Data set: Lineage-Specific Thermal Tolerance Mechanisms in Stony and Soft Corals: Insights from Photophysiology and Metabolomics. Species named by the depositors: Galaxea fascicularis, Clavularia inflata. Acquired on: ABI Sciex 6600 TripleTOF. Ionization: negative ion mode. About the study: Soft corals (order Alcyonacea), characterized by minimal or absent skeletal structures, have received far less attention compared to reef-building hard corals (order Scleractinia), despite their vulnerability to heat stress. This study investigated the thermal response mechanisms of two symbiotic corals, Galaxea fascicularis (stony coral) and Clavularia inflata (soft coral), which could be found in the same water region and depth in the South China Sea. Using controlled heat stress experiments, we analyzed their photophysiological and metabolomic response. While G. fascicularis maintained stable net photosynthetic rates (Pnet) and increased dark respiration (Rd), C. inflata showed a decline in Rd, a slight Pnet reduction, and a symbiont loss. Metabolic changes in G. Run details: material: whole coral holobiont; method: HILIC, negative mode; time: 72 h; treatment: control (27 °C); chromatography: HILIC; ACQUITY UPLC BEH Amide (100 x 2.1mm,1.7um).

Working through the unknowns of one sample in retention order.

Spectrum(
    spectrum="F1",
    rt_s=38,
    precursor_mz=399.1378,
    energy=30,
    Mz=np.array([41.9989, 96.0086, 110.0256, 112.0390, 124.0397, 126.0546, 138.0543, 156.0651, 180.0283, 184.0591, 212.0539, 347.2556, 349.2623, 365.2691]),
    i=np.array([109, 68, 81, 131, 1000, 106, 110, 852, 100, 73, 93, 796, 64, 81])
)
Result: Likely magnesium adduct ion: MgC16H25NO9-.

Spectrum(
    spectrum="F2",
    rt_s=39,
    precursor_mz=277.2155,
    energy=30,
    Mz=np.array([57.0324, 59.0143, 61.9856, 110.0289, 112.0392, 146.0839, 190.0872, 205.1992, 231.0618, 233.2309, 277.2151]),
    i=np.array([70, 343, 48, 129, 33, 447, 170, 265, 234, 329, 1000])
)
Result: Ion formula C16H30NaO2-; adduct and structure open. This ion alone may not settle the call. Much of the strong signal is not assigned to this ion.

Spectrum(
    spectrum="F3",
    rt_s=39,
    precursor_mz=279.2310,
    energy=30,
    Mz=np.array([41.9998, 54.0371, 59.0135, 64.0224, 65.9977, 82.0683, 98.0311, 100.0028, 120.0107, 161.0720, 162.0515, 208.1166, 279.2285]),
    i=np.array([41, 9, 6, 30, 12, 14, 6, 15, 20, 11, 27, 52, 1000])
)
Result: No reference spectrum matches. No formula scored well. By mass alone: 59.0135 C2H3O2-.

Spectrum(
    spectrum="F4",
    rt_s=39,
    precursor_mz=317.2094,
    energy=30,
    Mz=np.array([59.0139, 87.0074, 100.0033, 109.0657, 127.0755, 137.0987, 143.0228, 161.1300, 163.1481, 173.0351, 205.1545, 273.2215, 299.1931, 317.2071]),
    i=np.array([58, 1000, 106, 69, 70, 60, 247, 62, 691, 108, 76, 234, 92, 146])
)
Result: Tentative composition C20H29O3-.
Fragment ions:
- 273.2215 C19H29O- (CO2 lost)
- 163.1481 C12H19-
- 137.0987 C9H13O-
- 127.0755 C7H11O2-
- 109.0657 C7H9O-
- 87.0074 C3H3O3-
- 59.0139 C2H3O2-

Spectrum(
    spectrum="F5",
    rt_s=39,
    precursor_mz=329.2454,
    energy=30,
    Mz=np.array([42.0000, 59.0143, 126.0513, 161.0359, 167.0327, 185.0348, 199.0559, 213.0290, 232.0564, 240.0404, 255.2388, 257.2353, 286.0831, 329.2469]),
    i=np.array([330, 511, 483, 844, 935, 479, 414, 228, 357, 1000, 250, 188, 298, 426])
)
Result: Ion formula C22H33O2-; adduct and structure open. This scan alone may not settle the call. Much of the strong signal is not assigned to this ion.

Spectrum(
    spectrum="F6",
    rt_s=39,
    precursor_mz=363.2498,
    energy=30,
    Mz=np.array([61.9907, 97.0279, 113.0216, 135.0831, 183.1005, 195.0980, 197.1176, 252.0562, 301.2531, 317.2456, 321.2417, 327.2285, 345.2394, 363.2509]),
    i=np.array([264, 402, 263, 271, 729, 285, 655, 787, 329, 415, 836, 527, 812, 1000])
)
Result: Ion formula C22H35O4-; adduct and structure open. This scan alone may not settle the call.
Fragment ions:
- 363.2509 precursor
- 345.2394 C22H33O3- (H2O lost)
- 321.2417 C20H33O3- (C2H2O lost)
- 317.2456 C21H33O2- (CH2O2 lost)
- 301.2531 C21H33O- (CH2O3 lost)
- 197.1176 C11H17O3-
- 183.1005 C10H15O3-
- 135.0831 C9H11O-
- 97.0279 C5H5O2-

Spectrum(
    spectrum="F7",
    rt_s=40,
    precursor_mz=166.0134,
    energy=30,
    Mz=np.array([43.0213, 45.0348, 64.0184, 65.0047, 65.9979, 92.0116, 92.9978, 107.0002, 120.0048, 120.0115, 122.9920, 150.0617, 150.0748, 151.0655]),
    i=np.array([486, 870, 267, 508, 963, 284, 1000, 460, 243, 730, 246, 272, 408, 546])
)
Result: Tentative composition C7H4NO4-.

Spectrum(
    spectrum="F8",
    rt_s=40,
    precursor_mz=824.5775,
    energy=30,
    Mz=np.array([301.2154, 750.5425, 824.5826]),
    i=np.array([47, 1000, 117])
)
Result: Ion C46H83NO9P-, likely [M+CH3COO]- of C44H80NO7P; structure open.
Fragment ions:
- 824.5826 precursor
- 301.2154 C20H29O2-

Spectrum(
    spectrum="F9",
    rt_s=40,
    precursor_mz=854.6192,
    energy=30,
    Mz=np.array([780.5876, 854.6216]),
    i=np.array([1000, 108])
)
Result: Ion C48H89NO9P-, likely [M+CH3COO]- of C46H86NO7P; structure open.
Fragment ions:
- 854.6216 precursor
- 780.5876 C45H83NO7P- (C3H6O2 lost)

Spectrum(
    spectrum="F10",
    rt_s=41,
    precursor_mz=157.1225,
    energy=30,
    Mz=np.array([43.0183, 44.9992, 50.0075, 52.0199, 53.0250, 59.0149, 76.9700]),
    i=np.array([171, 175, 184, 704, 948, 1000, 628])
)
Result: Ion C9H17O2-, likely [M-H]- of C9H18O2; structure open. Much of the strong signal is not assigned to this ion. The spectrum may be mixed.

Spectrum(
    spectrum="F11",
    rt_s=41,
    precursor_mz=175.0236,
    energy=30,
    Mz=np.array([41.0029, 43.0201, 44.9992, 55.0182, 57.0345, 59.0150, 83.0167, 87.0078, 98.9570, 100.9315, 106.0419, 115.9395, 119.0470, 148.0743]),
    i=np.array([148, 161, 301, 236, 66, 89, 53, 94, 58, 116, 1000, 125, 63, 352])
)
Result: Tentative composition C6H7O6-. This scan alone may not settle the call. Much of the strong signal is not assigned to this ion.

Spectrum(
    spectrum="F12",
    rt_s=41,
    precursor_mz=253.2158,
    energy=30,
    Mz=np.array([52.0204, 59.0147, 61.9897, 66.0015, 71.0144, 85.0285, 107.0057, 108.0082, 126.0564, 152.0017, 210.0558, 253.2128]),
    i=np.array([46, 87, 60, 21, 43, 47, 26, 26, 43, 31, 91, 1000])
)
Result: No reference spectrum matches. No formula scored well. By mass alone: 71.0144 C3H3O2-, 59.0147 C2H3O2-, 52.0204 C3H2N-.

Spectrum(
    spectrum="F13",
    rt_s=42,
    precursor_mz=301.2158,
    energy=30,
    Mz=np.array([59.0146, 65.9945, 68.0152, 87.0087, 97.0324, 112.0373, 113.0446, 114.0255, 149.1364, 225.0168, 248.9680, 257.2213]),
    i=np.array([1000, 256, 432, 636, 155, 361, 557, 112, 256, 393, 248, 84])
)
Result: Ion formula C20H29O2-; adduct and structure open. This scan alone may not settle the call. Much of the strong signal is not assigned to this ion.

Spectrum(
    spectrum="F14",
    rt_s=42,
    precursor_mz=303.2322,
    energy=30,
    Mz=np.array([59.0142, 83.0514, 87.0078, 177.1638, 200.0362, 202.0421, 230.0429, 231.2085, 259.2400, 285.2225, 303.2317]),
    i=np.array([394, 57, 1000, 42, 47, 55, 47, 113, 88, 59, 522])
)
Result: Ion formula C20H31O2-; adduct and structure open. Possibly formed in the source. Much of the strong signal is not assigned to this ion.

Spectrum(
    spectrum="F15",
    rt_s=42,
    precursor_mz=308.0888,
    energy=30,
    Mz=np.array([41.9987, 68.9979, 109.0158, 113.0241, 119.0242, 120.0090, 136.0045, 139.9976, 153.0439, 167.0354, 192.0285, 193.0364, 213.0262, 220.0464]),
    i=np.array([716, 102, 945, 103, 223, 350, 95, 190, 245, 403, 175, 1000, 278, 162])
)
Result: Ion C13H14N3O6-, likely [M-H]- of C13H15N3O6; structure open. This scan alone may not settle the call.
Fragment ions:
- 192.0285 C9H6NO4-
- 167.0354 C8H7O4-
- 113.0241 C5H5O3-
- 109.0158 C2H5O5-
- 68.9979 C3HO2-
- 41.9987 CNO-

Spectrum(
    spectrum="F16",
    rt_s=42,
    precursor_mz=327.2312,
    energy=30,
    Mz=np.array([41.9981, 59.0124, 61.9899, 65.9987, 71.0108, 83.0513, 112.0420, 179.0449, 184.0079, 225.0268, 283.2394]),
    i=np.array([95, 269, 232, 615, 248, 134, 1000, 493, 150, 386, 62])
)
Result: Ion formula C22H31O2-; adduct and structure open. This scan alone may not settle the call.

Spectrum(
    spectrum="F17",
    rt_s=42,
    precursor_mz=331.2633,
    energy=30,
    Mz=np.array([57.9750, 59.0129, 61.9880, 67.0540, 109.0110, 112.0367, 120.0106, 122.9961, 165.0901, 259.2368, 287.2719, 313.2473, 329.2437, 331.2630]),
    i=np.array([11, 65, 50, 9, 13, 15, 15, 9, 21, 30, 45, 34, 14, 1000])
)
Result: Ion formula C22H35O2-; adduct and structure open. This scan alone may not settle the call.

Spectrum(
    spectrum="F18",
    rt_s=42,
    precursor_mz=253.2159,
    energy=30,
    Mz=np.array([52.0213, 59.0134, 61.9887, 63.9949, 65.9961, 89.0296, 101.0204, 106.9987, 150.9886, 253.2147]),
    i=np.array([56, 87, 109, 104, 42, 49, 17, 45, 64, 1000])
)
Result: Tentative composition C16H29O2-. This scan alone may not settle the call.

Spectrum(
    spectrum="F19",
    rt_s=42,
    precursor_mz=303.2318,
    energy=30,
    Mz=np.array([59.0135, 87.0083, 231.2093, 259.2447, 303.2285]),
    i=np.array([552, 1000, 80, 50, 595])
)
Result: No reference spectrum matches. No formula scored well. By mass alone: 87.0083 C3H3O3-, 59.0135 C2H3O2-.

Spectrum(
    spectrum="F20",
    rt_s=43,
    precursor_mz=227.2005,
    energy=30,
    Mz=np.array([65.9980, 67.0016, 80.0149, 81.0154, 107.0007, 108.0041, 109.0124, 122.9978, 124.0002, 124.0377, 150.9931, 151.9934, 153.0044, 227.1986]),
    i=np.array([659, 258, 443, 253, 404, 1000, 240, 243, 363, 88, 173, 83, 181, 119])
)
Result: Tentative composition C14H27O2-. This scan alone may not settle the call. Much of the strong signal is not assigned to this ion. The spectrum may be mixed.

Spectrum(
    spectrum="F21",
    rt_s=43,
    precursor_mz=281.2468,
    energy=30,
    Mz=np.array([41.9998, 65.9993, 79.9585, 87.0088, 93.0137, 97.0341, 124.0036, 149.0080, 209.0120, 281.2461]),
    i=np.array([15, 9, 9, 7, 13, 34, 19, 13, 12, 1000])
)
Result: Ion formula C18H33O2-; adduct and structure open. This scan alone may not settle the call.

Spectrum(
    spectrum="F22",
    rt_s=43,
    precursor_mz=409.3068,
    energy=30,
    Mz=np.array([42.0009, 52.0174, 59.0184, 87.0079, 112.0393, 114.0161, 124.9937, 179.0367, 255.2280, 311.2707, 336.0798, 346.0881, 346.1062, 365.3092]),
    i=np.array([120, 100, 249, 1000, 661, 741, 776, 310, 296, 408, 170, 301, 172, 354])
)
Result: Ion formula C28H41O2-; adduct and structure open. This scan alone may not settle the call. Much of the strong signal is not assigned to this ion.

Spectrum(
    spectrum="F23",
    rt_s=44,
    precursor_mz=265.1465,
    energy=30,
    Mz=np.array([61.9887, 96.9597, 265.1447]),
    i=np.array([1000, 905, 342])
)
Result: Tentative composition C12H25O4S-. This scan alone may not settle the call.

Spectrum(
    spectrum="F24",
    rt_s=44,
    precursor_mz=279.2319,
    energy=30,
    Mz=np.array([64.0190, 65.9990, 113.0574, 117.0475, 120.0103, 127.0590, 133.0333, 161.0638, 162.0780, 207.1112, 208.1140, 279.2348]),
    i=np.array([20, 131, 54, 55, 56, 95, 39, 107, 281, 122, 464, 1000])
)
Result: Tentative composition C18H31O2-. This scan alone may not settle the call.

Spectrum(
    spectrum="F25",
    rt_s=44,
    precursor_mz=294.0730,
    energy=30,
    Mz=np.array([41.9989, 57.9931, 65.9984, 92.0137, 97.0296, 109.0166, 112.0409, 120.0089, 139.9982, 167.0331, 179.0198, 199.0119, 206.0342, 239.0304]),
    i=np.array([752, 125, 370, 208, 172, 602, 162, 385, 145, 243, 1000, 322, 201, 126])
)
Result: Tentative composition C12H12N3O6-.
Fragment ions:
- 239.0304 C9H7N2O6- (C3H5N lost)
- 112.0409 C5H6NO2-
- 97.0296 C5H5O2-
- 65.9984 C3NO-
- 57.9931 CNO2-
- 41.9989 CNO-

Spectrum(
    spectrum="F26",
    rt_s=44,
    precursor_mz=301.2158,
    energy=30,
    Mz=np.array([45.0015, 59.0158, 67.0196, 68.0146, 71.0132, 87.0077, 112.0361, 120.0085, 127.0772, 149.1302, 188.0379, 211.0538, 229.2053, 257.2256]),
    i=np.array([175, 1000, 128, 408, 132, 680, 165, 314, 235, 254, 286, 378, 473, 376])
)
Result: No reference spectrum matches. No formula scored well. Losses from the precursor: CO2 to 257.2256. By mass alone: 87.0077 C3H3O3-, 71.0132 C3H3O2-, 68.0146 C3H2NO-.

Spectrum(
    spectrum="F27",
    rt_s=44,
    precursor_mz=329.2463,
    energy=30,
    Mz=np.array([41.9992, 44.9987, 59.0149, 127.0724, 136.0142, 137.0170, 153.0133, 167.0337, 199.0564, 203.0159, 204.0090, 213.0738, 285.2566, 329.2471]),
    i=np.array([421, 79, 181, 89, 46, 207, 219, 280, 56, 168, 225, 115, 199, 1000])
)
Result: Ion formula C22H33O2-; adduct and structure open. This scan alone may not settle the call.

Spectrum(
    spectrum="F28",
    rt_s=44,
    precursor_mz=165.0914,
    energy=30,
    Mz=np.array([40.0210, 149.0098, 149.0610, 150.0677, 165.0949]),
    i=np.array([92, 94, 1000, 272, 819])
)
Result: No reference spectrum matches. Formula candidates: C10H13O2- (score 0.83, explains 45%). The first would be C10H14O2 as [M-H]-.

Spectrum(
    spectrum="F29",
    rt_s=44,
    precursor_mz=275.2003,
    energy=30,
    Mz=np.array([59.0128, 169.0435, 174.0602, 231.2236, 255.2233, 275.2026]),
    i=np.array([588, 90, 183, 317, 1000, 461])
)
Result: Ion formula C18H27O2-; adduct and structure open. This scan alone may not settle the call. Much of the strong signal is not assigned to this ion.
